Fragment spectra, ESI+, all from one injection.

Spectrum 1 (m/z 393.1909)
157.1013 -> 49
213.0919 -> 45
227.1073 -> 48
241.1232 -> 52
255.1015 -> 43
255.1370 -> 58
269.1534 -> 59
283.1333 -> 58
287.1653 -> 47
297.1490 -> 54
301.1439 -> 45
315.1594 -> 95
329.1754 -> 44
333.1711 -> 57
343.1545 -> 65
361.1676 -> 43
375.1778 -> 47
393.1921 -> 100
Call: C21H29O7+; most likely C21H28O7 as [M+H]+. No structure assigned. tR 456 s.
Peak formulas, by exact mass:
- 157.1013 C12H13+
- 213.0919 C14H13O2+ (C7H16O5 lost)
- 227.1073 C15H15O2+ (C6H14O5 lost)
- 241.1232 C16H17O2+ (C5H12O5 lost)
- 269.1534 C18H21O2+ (C3H8O5 lost)
- 283.1333 C18H19O3+ (C3H10O4 lost)
- 297.1490 C19H21O3+ (C2H8O4 lost)
- 301.1439 C18H21O4+ (C3H8O3 lost)
- 315.1594 C19H23O4+ (C2H6O3 lost)
- 329.1754 C20H25O4+ (CH2O2 + H2O lost)
- 343.1545 C20H23O5+ (CH6O2 lost)
- 393.1921 precursor

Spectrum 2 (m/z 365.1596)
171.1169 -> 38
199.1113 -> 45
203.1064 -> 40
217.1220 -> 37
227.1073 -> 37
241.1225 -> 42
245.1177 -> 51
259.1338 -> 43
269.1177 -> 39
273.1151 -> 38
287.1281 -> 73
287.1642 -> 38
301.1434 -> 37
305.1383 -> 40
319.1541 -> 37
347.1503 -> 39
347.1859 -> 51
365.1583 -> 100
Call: C19H25O7+; most likely C19H24O7 as [M+H]+. No structure assigned. tR 426 s.
Peak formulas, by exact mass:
- 171.1169 C13H15+ (C6H10O7 lost)
- 199.1113 C14H15O+ (C5H10O6 lost)
- 203.1064 C13H15O2+ (C6H10O5 lost)
- 217.1220 C14H17O2+ (C5H8O5 lost)
- 227.1073 C15H15O2+ (C4H10O5 lost)
- 241.1225 C16H17O2+ (C3H8O5 lost)
- 245.1177 C15H17O3+ (C4H8O4 lost)
- 259.1338 C16H19O3+ (C3H6O4 lost)
- 269.1177 C17H17O3+ (C2H8O4 lost)
- 287.1281 C17H19O4+ (C2H6O3 lost)
- 287.1642 C18H23O3+ (CH2O4 lost)
- 301.1434 C18H21O4+ (CH2O2 + H2O lost)
- 305.1383 C17H21O5+ (C2H4O2 lost)
- 319.1541 C18H23O5+ (CH2O2 lost)
- 365.1583 precursor

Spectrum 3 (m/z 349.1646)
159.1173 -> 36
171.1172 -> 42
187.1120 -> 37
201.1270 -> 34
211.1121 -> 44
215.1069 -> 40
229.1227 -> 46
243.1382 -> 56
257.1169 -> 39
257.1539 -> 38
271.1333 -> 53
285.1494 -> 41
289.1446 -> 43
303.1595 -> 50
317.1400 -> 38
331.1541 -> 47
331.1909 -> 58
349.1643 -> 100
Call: Composition C19H25O6+; not identified further. tR 465 s.
Peak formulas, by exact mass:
- 159.1173 C12H15+ (C7H10O6 lost)
- 171.1172 C13H15+ (C6H10O6 lost)
- 187.1120 C13H15O+ (C6H10O5 lost)
- 201.1270 C14H17O+ (C5H8O5 lost)
- 211.1121 C15H15O+ (C4H10O5 lost)
- 215.1069 C14H15O2+ (C5H10O4 lost)
- 229.1227 C15H17O2+ (C4H8O4 lost)
- 243.1382 C16H19O2+ (C3H6O4 lost)
- 257.1169 C16H17O3+ (C3H8O3 lost)
- 257.1539 C17H21O2+ (C2H4O4 lost)
- 271.1333 C17H19O3+ (C2H6O3 lost)
- 285.1494 C18H21O3+ (CH2O2 + H2O lost)
- 303.1595 C18H23O4+ (CH2O2 lost)
- 331.1541 C19H23O5+ (H2O lost)
- 349.1643 precursor

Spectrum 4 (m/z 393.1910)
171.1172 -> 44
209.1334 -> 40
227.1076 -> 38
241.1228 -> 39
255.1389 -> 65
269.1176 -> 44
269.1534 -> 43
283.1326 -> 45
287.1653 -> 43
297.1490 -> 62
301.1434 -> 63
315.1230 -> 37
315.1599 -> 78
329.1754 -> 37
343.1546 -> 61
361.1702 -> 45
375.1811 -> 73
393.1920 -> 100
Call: C21H29O7+; most likely C21H28O7 as [M+H]+. No structure assigned. tR 450 s.
Peak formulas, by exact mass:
- 171.1172 C13H15+
- 209.1334 C16H17+ (C5H12O7 lost)
- 227.1076 C15H15O2+ (C6H14O5 lost)
- 241.1228 C16H17O2+ (C5H12O5 lost)
- 255.1389 C17H19O2+ (C4H10O5 lost)
- 269.1534 C18H21O2+ (C3H8O5 lost)
- 283.1326 C18H19O3+ (C3H10O4 lost)
- 287.1653 C18H23O3+ (C3H6O4 lost)
- 297.1490 C19H21O3+ (C2H8O4 lost)
- 301.1434 C18H21O4+ (C3H8O3 lost)
- 315.1230 C18H19O5+ (C3H10O2 lost)
- 315.1599 C19H23O4+ (C2H6O3 lost)
- 329.1754 C20H25O4+ (CH2O2 + H2O lost)
- 343.1546 C20H23O5+ (CH6O2 lost)
- 375.1811 C21H27O6+ (H2O lost)
- 393.1920 precursor

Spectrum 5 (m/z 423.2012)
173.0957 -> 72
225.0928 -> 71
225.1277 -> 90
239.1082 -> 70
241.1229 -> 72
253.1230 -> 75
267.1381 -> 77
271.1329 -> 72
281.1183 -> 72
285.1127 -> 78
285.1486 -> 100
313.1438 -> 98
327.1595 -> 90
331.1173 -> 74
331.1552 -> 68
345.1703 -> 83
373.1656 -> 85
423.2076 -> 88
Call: C22H31O8+; most likely C22H30O8 as [M+H]+. No structure assigned. tR 430 s.
Peak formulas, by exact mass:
- 173.0957 C12H13O+
- 225.1277 C16H17O+ (C6H14O7 lost)
- 241.1229 C16H17O2+ (C6H14O6 lost)
- 271.1329 C17H19O3+ (C5H12O5 lost)
- 285.1486 C18H21O3+ (C4H10O5 lost)
- 313.1438 C19H21O4+ (C3H10O4 lost)
- 327.1595 C20H23O4+ (C2H8O4 lost)
- 345.1703 C20H25O5+ (C2H6O3 lost)
- 373.1656 C21H25O6+ (CH6O2 lost)

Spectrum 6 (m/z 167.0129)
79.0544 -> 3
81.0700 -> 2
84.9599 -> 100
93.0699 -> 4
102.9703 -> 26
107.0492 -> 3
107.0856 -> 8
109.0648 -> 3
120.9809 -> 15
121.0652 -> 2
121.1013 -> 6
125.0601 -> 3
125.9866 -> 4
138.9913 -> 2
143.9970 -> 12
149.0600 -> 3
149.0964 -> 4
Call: Likely inorganic or metal-containing ion. tR 453 s.

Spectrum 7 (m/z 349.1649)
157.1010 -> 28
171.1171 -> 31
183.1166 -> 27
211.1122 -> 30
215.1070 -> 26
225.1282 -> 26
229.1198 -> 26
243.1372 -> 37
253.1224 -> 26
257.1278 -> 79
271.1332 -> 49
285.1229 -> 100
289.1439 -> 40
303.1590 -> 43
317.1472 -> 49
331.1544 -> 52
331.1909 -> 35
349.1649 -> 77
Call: C19H25O6+; most likely C19H24O6 as [M+H]+. No structure assigned. tR 424 s.
Peak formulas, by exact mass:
- 157.1010 C12H13+ (C7H12O6 lost)
- 171.1171 C13H15+ (C6H10O6 lost)
- 183.1166 C14H15+ (C5H10O6 lost)
- 211.1122 C15H15O+ (C4H10O5 lost)
- 215.1070 C14H15O2+ (C5H10O4 lost)
- 225.1282 C16H17O+ (C3H8O5 lost)
- 243.1372 C16H19O2+ (C3H6O4 lost)
- 253.1224 C17H17O2+ (C2H8O4 lost)
- 271.1332 C17H19O3+ (C2H6O3 lost)
- 289.1439 C17H21O4+ (C2H4O2 lost)
- 303.1590 C18H23O4+ (CH2O2 lost)
- 331.1544 C19H23O5+ (H2O lost)
- 349.1649 precursor

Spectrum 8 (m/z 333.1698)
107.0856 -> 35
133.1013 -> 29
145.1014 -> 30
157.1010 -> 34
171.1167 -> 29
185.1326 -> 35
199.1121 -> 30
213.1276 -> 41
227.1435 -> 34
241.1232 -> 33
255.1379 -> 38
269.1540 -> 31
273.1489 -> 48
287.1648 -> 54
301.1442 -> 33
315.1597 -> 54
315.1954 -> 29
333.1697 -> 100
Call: Composition C19H25O5+; not identified further. This scan alone may not settle the call. tR 463 s.
Peak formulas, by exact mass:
- 107.0856 C8H11+
- 133.1013 C10H13+
- 145.1014 C11H13+ (C8H12O5 lost)
- 157.1010 C12H13+ (C7H12O5 lost)
- 171.1167 C13H15+ (C6H10O5 lost)
- 185.1326 C14H17+ (C5H8O5 lost)
- 199.1121 C14H15O+ (C5H10O4 lost)
- 213.1276 C15H17O+ (C4H8O4 lost)
- 227.1435 C16H19O+ (C3H6O4 lost)
- 241.1232 C16H17O2+ (C3H8O3 lost)
- 255.1379 C17H19O2+ (C2H6O3 lost)
- 269.1540 C18H21O2+ (CH2O2 + H2O lost)
- 273.1489 C17H21O3+ (C2H4O2 lost)
- 287.1648 C18H23O3+ (CH2O2 lost)
- 301.1442 C18H21O4+ (CH4O lost)
- 315.1597 C19H23O4+ (H2O lost)
- 333.1697 precursor

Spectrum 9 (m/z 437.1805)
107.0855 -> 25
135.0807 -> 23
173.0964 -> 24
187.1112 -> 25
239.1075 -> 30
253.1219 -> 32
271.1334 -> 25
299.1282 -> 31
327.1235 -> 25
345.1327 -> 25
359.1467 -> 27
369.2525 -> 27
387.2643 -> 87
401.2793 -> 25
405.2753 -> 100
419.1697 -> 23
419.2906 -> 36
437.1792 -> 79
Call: C22H29O9+; most likely C22H28O9 as [M+H]+. No structure assigned. This scan alone may not settle the call. tR 423 s.
Peak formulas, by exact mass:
- 107.0855 C8H11+
- 135.0807 C9H11O+
- 173.0964 C12H13O+
- 187.1112 C13H15O+
- 239.1075 C16H15O2+ (C6H14O7 lost)
- 253.1219 C17H17O2+ (C5H12O7 lost)
- 271.1334 C17H19O3+ (C5H10O6 lost)
- 299.1282 C18H19O4+ (C4H10O5 lost)
- 327.1235 C19H19O5+ (C3H10O4 lost)
- 345.1327 C19H21O6+ (C3H8O3 lost)
- 419.1697 C22H27O8+ (H2O lost)
- 437.1792 precursor

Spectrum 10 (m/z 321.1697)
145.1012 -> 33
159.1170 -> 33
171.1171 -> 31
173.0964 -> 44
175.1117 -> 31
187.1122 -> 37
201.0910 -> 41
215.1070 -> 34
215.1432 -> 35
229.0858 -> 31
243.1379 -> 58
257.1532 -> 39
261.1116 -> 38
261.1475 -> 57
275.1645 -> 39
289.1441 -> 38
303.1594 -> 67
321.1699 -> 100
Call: C18H25O5+; most likely C18H24O5 as [M+H]+. No structure assigned. tR 441 s.
Peak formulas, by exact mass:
- 145.1012 C11H13+ (C7H12O5 lost)
- 159.1170 C12H15+ (C6H10O5 lost)
- 171.1171 C13H15+ (C5H10O5 lost)
- 173.0964 C12H13O+ (C6H12O4 lost)
- 175.1117 C12H15O+ (C6H10O4 lost)
- 187.1122 C13H15O+ (C5H10O4 lost)
- 201.0910 C13H13O2+ (C5H12O3 lost)
- 215.1070 C14H15O2+ (C4H10O3 lost)
- 215.1432 C15H19O+ (C3H6O4 lost)
- 243.1379 C16H19O2+ (C2H6O3 lost)
- 257.1532 C17H21O2+ (CH2O2 + H2O lost)
- 261.1116 C15H17O4+ (C3H8O lost)
- 275.1645 C17H23O3+ (CH2O2 lost)
- 289.1441 C17H21O4+ (CH4O lost)
- 303.1594 C18H23O4+ (H2O lost)
- 321.1699 precursor

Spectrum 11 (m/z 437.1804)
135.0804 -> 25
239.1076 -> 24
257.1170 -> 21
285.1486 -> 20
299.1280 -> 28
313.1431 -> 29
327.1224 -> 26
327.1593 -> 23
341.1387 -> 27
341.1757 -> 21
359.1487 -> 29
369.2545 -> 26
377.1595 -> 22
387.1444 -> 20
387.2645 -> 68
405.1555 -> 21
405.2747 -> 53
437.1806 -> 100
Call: Tentative composition C22H29O9+. tR 417 s.
Peak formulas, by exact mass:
- 135.0804 C9H11O+
- 239.1076 C16H15O2+ (C6H14O7 lost)
- 257.1170 C16H17O3+ (C6H12O6 lost)
- 285.1486 C18H21O3+ (C4H8O6 lost)
- 299.1280 C18H19O4+ (C4H10O5 lost)
- 313.1431 C19H21O4+ (C3H8O5 lost)
- 327.1224 C19H19O5+ (C3H10O4 lost)
- 327.1593 C20H23O4+ (C2H6O5 lost)
- 341.1387 C20H21O5+ (C2H8O4 lost)
- 341.1757 C21H25O4+ (CH4O5 lost)
- 359.1487 C20H23O6+ (C2H6O3 lost)
- 377.1595 C20H25O7+ (C2H4O2 lost)
- 387.1444 C21H23O7+ (CH6O2 lost)
- 405.1555 C21H25O8+ (CH4O lost)
- 437.1806 precursor
Possible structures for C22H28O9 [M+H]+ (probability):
- 0.13 Samaderine X, CC(=O)OC1C(=O)OC2CC3C(C)=CC(=O)C(O)C3(C)C3C(O)C(O)C4(C)OCC23C14
- 0.04 COC(=O)C(CC(=O)O)C1(C)CCC2C(=O)OC(c3ccoc3)CC2(C)C1C(=O)OC
- 0.83 other

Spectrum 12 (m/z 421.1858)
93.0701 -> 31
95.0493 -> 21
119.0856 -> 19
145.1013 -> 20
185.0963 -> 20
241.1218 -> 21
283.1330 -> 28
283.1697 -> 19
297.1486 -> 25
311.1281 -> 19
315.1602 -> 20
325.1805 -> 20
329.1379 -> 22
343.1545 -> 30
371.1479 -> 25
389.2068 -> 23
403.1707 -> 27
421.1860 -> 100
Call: C22H29O8+; most likely C22H28O8 as [M+H]+. No structure assigned. tR 462 s.
Peak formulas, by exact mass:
- 93.0701 C7H9+
- 95.0493 C6H7O+
- 119.0856 C9H11+
- 145.1013 C11H13+
- 185.0963 C13H13O+
- 241.1218 C16H17O2+ (C6H12O6 lost)
- 283.1330 C18H19O3+ (C4H10O5 lost)
- 283.1697 C19H23O2+ (C3H6O6 lost)
- 297.1486 C19H21O3+ (C3H8O5 lost)
- 311.1281 C19H19O4+ (C3H10O4 lost)
- 325.1805 C21H25O3+ (CH4O5 lost)
- 329.1379 C19H21O5+ (C3H8O3 lost)
- 343.1545 C20H23O5+ (C2H6O3 lost)
- 421.1860 precursor
Possible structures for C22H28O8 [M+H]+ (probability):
- 0.15 COC(=O)C(CC=O)C1(C)CCC2C(=O)OC(c3ccoc3)CC2(C)C1C(=O)OC
- 0.85 other

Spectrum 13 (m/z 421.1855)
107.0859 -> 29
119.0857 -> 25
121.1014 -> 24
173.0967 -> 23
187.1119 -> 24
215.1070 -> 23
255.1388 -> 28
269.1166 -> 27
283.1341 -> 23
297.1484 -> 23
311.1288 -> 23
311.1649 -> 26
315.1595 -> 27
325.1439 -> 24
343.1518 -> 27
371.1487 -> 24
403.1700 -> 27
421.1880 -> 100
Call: C22H29O8+; most likely C22H28O8 as [M+H]+. No structure assigned. tR 455 s.
Peak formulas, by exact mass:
- 107.0859 C8H11+
- 119.0857 C9H11+
- 121.1014 C9H13+
- 173.0967 C12H13O+
- 187.1119 C13H15O+
- 215.1070 C14H15O2+
- 255.1388 C17H19O2+ (C5H10O6 lost)
- 269.1166 C17H17O3+ (C5H12O5 lost)
- 297.1484 C19H21O3+ (C3H8O5 lost)
- 311.1288 C19H19O4+ (C3H10O4 lost)
- 311.1649 C20H23O3+ (C2H6O5 lost)
- 315.1595 C19H23O4+ (C3H6O4 lost)
- 325.1439 C20H21O4+ (C2H8O4 lost)
- 371.1487 C21H23O6+ (CH6O2 lost)
- 421.1880 precursor

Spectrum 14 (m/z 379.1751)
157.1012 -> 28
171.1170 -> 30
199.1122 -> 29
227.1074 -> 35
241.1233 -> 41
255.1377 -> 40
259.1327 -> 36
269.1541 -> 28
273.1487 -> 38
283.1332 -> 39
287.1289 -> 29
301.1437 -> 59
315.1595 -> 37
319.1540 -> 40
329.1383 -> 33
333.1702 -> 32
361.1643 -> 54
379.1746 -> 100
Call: C20H27O7+; most likely C20H26O7 as [M+H]+. No structure assigned. tR 416 s.
Peak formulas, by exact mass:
- 157.1012 C12H13+
- 171.1170 C13H15+
- 199.1122 C14H15O+ (C6H12O6 lost)
- 227.1074 C15H15O2+ (C5H12O5 lost)
- 241.1233 C16H17O2+ (C4H10O5 lost)
- 255.1377 C17H19O2+ (C3H8O5 lost)
- 259.1327 C16H19O3+ (C4H8O4 lost)
- 269.1541 C18H21O2+ (C2H6O5 lost)
- 273.1487 C17H21O3+ (C3H6O4 lost)
- 283.1332 C18H19O3+ (C2H8O4 lost)
- 301.1437 C18H21O4+ (C2H6O3 lost)
- 315.1595 C19H23O4+ (CH2O2 + H2O lost)
- 319.1540 C18H23O5+ (C2H4O2 lost)
- 329.1383 C19H21O5+ (CH6O2 lost)
- 333.1702 C19H25O5+ (CH2O2 lost)
- 361.1643 C20H25O6+ (H2O lost)
- 379.1746 precursor

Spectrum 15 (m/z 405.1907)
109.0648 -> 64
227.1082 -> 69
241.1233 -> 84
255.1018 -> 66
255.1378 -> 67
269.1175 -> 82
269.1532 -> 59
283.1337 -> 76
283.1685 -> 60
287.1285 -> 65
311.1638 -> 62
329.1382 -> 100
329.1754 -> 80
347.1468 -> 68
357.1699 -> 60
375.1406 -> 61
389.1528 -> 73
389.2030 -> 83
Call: C22H29O7+; most likely C22H28O7 as [M+H]+. No structure assigned. tR 433 s.
Peak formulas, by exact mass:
- 109.0648 C7H9O+
- 241.1233 C16H17O2+ (C6H12O5 lost)
- 255.1018 C16H15O3+ (C6H14O4 lost)
- 255.1378 C17H19O2+ (C5H10O5 lost)
- 269.1175 C17H17O3+ (C5H12O4 lost)
- 269.1532 C18H21O2+ (C4H8O5 lost)
- 283.1337 C18H19O3+ (C4H10O4 lost)
- 283.1685 C19H23O2+ (C3H6O5 lost)
- 287.1285 C17H19O4+ (C5H10O3 lost)
- 311.1638 C20H23O3+ (C2H6O4 lost)
- 329.1382 C19H21O5+ (C3H8O2 lost)
- 329.1754 C20H25O4+ (C2H4O3 lost)
- 357.1699 C21H25O5+ (CH4O2 lost)

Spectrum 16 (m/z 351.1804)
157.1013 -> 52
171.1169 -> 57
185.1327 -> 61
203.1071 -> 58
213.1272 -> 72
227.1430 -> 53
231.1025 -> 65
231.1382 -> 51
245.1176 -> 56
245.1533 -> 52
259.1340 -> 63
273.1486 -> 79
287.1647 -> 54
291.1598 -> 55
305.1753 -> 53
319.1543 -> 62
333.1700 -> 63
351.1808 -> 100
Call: C19H27O6+; most likely C19H26O6 as [M+H]+. No structure assigned. tR 461 s.
Peak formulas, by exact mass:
- 157.1013 C12H13+ (C7H14O6 lost)
- 171.1169 C13H15+ (C6H12O6 lost)
- 185.1327 C14H17+ (C5H10O6 lost)
- 203.1071 C13H15O2+ (C6H12O4 lost)
- 213.1272 C15H17O+ (C4H10O5 lost)
- 227.1430 C16H19O+ (C3H8O5 lost)
- 231.1025 C14H15O3+ (C5H12O3 lost)
- 231.1382 C15H19O2+ (C4H8O4 lost)
- 245.1176 C15H17O3+ (C4H10O3 lost)
- 245.1533 C16H21O2+ (C3H6O4 lost)
- 273.1486 C17H21O3+ (C2H6O3 lost)
- 287.1647 C18H23O3+ (CH2O2 + H2O lost)
- 291.1598 C17H23O4+ (C2H4O2 lost)
- 305.1753 C18H25O4+ (CH2O2 lost)
- 319.1543 C18H23O5+ (CH4O lost)
- 333.1700 C19H25O5+ (H2O lost)
- 351.1808 precursor

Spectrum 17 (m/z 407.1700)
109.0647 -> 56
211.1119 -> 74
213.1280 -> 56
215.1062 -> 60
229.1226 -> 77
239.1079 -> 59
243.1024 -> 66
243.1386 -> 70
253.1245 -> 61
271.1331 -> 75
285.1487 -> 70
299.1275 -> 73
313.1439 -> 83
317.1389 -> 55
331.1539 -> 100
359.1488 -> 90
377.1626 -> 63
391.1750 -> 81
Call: Tentative composition C21H27O8+. tR 426 s.
Peak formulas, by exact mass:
- 109.0647 C7H9O+
- 211.1119 C15H15O+ (C6H12O7 lost)
- 213.1280 C15H17O+ (C6H10O7 lost)
- 215.1062 C14H15O2+ (C7H12O6 lost)
- 229.1226 C15H17O2+ (C6H10O6 lost)
- 243.1024 C15H15O3+ (C6H12O5 lost)
- 243.1386 C16H19O2+ (C5H8O6 lost)
- 271.1331 C17H19O3+ (C4H8O5 lost)
- 285.1487 C18H21O3+ (C3H6O5 lost)
- 299.1275 C18H19O4+ (C3H8O4 lost)
- 313.1439 C19H21O4+ (C2H6O4 lost)
- 317.1389 C18H21O5+ (C3H6O3 lost)
- 331.1539 C19H23O5+ (C2H4O3 lost)
- 359.1488 C20H23O6+ (CH4O2 lost)

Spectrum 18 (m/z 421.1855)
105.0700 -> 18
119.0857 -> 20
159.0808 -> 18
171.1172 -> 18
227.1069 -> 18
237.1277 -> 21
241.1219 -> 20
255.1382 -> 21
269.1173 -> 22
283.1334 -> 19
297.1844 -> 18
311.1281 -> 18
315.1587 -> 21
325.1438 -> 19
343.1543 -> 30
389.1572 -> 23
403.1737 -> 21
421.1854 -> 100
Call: C22H29O8+; most likely C22H28O8 as [M+H]+. No structure assigned. tR 469 s.
Peak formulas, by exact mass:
- 105.0700 C8H9+
- 119.0857 C9H11+
- 159.0808 C11H11O+
- 171.1172 C13H15+
- 227.1069 C15H15O2+ (C7H14O6 lost)
- 237.1277 C17H17O+ (C5H12O7 lost)
- 241.1219 C16H17O2+ (C6H12O6 lost)
- 255.1382 C17H19O2+ (C5H10O6 lost)
- 269.1173 C17H17O3+ (C5H12O5 lost)
- 283.1334 C18H19O3+ (C4H10O5 lost)
- 297.1844 C20H25O2+ (C2H4O6 lost)
- 311.1281 C19H19O4+ (C3H10O4 lost)
- 315.1587 C19H23O4+ (C3H6O4 lost)
- 325.1438 C20H21O4+ (C2H8O4 lost)
- 343.1543 C20H23O5+ (C2H6O3 lost)
- 421.1854 precursor

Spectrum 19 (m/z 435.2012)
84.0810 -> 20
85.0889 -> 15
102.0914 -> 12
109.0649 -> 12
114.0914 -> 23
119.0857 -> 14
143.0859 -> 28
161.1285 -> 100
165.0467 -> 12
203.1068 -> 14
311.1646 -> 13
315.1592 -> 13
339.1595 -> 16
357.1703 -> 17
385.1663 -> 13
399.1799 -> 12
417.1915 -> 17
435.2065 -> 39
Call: Mass differences fit H2O to 417.1915, 2 H2O to 399.1799. Small ions: 161.1285 C7H17N2O2+, 143.0859 C11H11+, 119.0857 C9H11+, 114.0914 C6H12NO+, 109.0649 C7H9O+, 102.0914 C5H12NO+, 84.0810 C5H10N+. Possible markers: 84.0810 (lysine or pipecolate immonium). tR 431 s.

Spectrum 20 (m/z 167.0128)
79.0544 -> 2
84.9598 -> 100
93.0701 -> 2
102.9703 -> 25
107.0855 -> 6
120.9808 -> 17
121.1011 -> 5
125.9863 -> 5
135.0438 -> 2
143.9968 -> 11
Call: Likely inorganic or metal-containing ion. tR 474 s.

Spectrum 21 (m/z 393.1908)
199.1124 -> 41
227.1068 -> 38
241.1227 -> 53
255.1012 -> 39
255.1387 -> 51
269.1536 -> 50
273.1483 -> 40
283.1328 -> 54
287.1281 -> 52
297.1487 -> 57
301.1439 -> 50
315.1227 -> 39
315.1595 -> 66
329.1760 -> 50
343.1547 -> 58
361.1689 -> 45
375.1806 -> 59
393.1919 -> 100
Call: C21H29O7+; most likely C21H28O7 as [M+H]+. No structure assigned. tR 432 s.
Peak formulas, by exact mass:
- 199.1124 C14H15O+ (C7H14O6 lost)
- 227.1068 C15H15O2+ (C6H14O5 lost)
- 241.1227 C16H17O2+ (C5H12O5 lost)
- 255.1387 C17H19O2+ (C4H10O5 lost)
- 269.1536 C18H21O2+ (C3H8O5 lost)
- 273.1483 C17H21O3+ (C4H8O4 lost)
- 283.1328 C18H19O3+ (C3H10O4 lost)
- 287.1281 C17H19O4+ (C4H10O3 lost)
- 297.1487 C19H21O3+ (C2H8O4 lost)
- 301.1439 C18H21O4+ (C3H8O3 lost)
- 315.1227 C18H19O5+ (C3H10O2 lost)
- 315.1595 C19H23O4+ (C2H6O3 lost)
- 343.1547 C20H23O5+ (CH6O2 lost)
- 375.1806 C21H27O6+ (H2O lost)
- 393.1919 precursor

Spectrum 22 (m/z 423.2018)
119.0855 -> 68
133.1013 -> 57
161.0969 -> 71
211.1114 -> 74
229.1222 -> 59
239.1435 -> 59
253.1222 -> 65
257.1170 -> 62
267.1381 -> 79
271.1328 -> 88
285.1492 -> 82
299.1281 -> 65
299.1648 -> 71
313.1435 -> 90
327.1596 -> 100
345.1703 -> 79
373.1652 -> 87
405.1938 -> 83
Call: C22H31O8+; most likely C22H30O8 as [M+H]+. No structure assigned. tR 454 s.
Peak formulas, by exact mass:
- 119.0855 C9H11+
- 133.1013 C10H13+
- 161.0969 C11H13O+
- 211.1114 C15H15O+
- 229.1222 C15H17O2+ (C7H14O6 lost)
- 239.1435 C17H19O+ (C5H12O7 lost)
- 257.1170 C16H17O3+ (C6H14O5 lost)
- 271.1328 C17H19O3+ (C5H12O5 lost)
- 285.1492 C18H21O3+ (C4H10O5 lost)
- 299.1648 C19H23O3+ (C3H8O5 lost)
- 313.1435 C19H21O4+ (C3H10O4 lost)
- 327.1596 C20H23O4+ (C2H8O4 lost)
- 345.1703 C20H25O5+ (C2H6O3 lost)
- 373.1652 C21H25O6+ (CH6O2 lost)

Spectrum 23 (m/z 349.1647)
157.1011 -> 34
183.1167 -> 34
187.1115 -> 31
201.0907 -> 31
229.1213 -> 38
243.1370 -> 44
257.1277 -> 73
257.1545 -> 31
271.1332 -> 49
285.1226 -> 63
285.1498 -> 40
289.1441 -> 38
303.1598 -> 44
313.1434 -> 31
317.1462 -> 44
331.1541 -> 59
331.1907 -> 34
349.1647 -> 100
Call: C19H25O6+; most likely C19H24O6 as [M+H]+. No structure assigned. tR 419 s.
Peak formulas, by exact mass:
- 157.1011 C12H13+ (C7H12O6 lost)
- 183.1167 C14H15+ (C5H10O6 lost)
- 187.1115 C13H15O+ (C6H10O5 lost)
- 201.0907 C13H13O2+ (C6H12O4 lost)
- 257.1545 C17H21O2+ (C2H4O4 lost)
- 271.1332 C17H19O3+ (C2H6O3 lost)
- 289.1441 C17H21O4+ (C2H4O2 lost)
- 303.1598 C18H23O4+ (CH2O2 lost)
- 313.1434 C19H21O4+ (2 H2O lost)
- 331.1541 C19H23O5+ (H2O lost)
- 349.1647 precursor

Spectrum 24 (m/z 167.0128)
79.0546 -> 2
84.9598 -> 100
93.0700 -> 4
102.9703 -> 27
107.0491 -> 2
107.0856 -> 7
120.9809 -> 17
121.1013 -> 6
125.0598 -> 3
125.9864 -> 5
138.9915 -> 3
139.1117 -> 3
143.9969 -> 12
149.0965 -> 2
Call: Likely inorganic or metal-containing ion. tR 468 s.

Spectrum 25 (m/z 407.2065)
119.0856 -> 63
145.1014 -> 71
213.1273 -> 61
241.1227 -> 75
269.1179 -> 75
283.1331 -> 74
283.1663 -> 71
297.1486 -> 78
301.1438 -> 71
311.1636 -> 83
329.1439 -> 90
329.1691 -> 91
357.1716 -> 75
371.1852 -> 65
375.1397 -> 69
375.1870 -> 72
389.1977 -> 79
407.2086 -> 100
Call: Composition C22H31O7+; not identified further. tR 464 s.
Peak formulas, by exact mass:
- 119.0856 C9H11+
- 145.1014 C11H13+
- 213.1273 C15H17O+ (C7H14O6 lost)
- 241.1227 C16H17O2+ (C6H14O5 lost)
- 297.1486 C19H21O3+ (C3H10O4 lost)
- 301.1438 C18H21O4+ (C4H10O3 lost)
- 311.1636 C20H23O3+ (C2H8O4 lost)
- 371.1852 C22H27O5+ (2 H2O lost)
- 407.2086 precursor

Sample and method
Source given for the study: environmental samples
Acquired on: Q Exactive
Sample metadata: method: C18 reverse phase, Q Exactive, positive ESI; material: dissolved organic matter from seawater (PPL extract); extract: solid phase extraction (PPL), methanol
Dataset: Lab ETNP 2017 and 2018
